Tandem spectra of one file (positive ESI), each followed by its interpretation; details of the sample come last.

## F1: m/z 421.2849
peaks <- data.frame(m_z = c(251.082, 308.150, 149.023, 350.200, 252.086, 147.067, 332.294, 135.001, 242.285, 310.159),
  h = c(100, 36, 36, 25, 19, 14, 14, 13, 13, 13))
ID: Ion formula probably C27H37N2O2+. Estimated probability 0.81. tR 622 s.
Fragment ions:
251.082 C15H11N2O2+
Ranked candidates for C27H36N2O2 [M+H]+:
1-(2-ethylhexylamino)-4-(pentylamino)anthracene-9,10-dione, CCCCCNc1ccc(NCC(CC)CCCC)c2c1C(=O)c1ccccc1C2=O 16%
CCCCC(CC)CNc1ccc(NCCC(C)C)c2c1C(=O)c1ccccc1C2=O 14%
other 70%

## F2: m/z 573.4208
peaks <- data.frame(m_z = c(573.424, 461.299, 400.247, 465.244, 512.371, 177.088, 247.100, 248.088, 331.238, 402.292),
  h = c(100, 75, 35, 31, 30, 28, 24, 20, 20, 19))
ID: No confident match or formula. tR 596 s.

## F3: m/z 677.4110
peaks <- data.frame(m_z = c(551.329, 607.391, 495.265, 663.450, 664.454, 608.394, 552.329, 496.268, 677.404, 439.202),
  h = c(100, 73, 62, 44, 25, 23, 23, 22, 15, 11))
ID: Formula candidates: C35H57N4O9+, score 0.16. tR 780 s.

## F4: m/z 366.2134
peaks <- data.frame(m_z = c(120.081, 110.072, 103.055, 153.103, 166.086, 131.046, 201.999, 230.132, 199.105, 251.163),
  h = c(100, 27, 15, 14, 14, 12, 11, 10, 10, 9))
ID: Low-mass fragments fit 120.081 C8H10N+, 103.055 C8H7+. tR 56 s.

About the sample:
Species named by the depositors: Homo sapiens
MS platform: maXis
Preparation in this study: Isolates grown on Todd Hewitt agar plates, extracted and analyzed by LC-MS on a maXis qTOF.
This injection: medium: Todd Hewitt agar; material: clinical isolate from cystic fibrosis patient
Study: CF Strains Todd Hewitt Agar
